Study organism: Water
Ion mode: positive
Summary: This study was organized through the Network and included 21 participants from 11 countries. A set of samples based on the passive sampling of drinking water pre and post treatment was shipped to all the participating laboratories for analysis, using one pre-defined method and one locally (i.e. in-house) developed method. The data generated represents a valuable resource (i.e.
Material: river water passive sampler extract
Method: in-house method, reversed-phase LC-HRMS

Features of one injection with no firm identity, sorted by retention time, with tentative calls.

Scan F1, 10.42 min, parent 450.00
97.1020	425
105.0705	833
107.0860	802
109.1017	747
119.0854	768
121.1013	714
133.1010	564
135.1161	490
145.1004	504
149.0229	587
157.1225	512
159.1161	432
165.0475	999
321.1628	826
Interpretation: By mass alone: 157.1225 C9H17O2+, 119.0854 C9H11+, 109.1017 C8H13+, 107.0860 C8H11+. Formula: undetermined. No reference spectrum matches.

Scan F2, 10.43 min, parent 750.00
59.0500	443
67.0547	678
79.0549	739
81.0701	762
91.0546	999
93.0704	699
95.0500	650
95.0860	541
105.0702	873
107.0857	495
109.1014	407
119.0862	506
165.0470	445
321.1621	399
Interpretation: By mass alone: 109.1014 C8H13+, 107.0857 C8H11+, 105.0702 C8H9+, 95.0860 C7H11+, 93.0704 C7H9+, 91.0546 C7H7+, 81.0701 C6H9+, 67.0547 C5H7+. Commonly read as 91.0546 (benzyl or tropylium), though other structures fit. Formula: undetermined. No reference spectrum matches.

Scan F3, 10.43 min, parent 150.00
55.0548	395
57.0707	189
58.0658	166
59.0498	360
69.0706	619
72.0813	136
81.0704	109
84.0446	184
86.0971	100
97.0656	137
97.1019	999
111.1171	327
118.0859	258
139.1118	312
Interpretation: Formula: undetermined. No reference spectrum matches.
